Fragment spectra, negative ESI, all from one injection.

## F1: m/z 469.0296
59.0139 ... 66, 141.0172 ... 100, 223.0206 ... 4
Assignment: Likely salt cluster ion: C12H18O12Na5-. Confidence 0.92. Retention time: 8.9 min. Collision energy 77.

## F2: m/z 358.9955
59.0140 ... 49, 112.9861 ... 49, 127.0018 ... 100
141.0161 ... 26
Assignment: Likely salt cluster ion: C8H9O8F3Na3-. Confidence 0.96. Retention time: 8.9 min. Collision energy 77.

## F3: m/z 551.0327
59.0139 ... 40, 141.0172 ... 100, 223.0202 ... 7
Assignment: Likely salt cluster ion: C14H21O14Na6-. Confidence 0.94. Retention time: 8.9 min. Collision energy 77.

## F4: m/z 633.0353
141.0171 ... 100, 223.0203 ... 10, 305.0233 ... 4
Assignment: Likely salt cluster ion: C16H24O16Na7-. Confidence 0.73. Retention time: 8.9 min. Collision energy 77.

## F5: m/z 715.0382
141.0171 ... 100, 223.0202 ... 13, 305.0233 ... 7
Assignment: Likely salt cluster ion: C18H27O18Na8-. Confidence 0.65. Retention time: 8.9 min. Collision energy 77.

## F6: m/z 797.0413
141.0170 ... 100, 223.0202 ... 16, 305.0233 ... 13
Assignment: Likely salt cluster ion: C20H30O20Na9-. Confidence 0.82. Retention time: 8.9 min. Collision energy 77.

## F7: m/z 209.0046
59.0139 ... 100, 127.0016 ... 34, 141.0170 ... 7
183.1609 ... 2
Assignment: Likely salt cluster ion: C5H7O6Na2-. Confidence 0.97. Retention time: 8.9 min. Collision energy 77.

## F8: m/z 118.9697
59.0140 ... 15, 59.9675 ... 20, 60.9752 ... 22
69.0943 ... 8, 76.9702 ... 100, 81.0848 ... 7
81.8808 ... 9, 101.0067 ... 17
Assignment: Reads as inorganic or metal-containing ion. Confidence 0.80. Retention time: 8.9 min. Collision energy 77.

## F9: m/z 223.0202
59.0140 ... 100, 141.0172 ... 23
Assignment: Likely salt cluster ion: C6H9O6Na2-. Confidence 0.97. Retention time: 8.9 min. Collision energy 77.

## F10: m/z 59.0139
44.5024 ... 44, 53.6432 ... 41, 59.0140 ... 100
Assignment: The ion is C2H3O2-. This scan alone may not settle the call. Retention time: 8.9 min. Collision energy 77.

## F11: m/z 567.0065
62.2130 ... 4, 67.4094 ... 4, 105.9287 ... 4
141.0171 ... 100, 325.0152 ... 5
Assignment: Likely salt cluster ion: C12H21O16PNa5-. This scan alone may not settle the call. Confidence 0.74. Retention time: 8.9 min. Collision energy 77.

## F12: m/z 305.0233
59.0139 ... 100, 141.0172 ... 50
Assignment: Likely salt cluster ion: C8H12O8Na3-. Confidence 0.97. Retention time: 8.9 min. Collision energy 77.

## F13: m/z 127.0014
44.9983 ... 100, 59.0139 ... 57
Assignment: Likely salt cluster ion: C3H4O4Na-. Confidence 0.97. Retention time: 9.0 min. Collision energy 77.

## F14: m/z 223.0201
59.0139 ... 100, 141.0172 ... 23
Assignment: Likely salt cluster ion: C6H9O6Na2-. Confidence 0.97. Retention time: 9.0 min. Collision energy 77.

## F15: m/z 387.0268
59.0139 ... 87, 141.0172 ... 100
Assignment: Likely salt cluster ion: C10H15O10Na4-. Confidence 0.95. Retention time: 9.0 min. Collision energy 77.

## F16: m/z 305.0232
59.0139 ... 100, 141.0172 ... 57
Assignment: Likely salt cluster ion: C8H12O8Na3-. Confidence 0.97. Retention time: 9.0 min. Collision energy 77.

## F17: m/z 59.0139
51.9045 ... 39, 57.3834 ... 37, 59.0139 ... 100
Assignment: The ion is C2H3O2-. This scan alone may not settle the call. Retention time: 9.0 min. Collision energy 77.

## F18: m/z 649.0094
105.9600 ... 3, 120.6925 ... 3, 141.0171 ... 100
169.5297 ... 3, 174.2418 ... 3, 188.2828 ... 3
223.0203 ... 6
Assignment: Likely salt cluster ion: C14H24O18PNa6-. Confidence 0.78. Retention time: 9.0 min. Collision energy 77.

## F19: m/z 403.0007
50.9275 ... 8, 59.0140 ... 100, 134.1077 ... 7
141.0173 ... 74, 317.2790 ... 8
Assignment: Likely salt cluster ion: C10H15O10Na3K-. Confidence 0.96. Retention time: 9.0 min. Collision energy 77.

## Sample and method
Organism: Escherichia coli
Acquired on: Thermo Orbitrap Exploris 240
Sample metadata: material: bacterial cell pellet; time: 2 h; strain: clinical isolate; dose: 4x MIC
Project: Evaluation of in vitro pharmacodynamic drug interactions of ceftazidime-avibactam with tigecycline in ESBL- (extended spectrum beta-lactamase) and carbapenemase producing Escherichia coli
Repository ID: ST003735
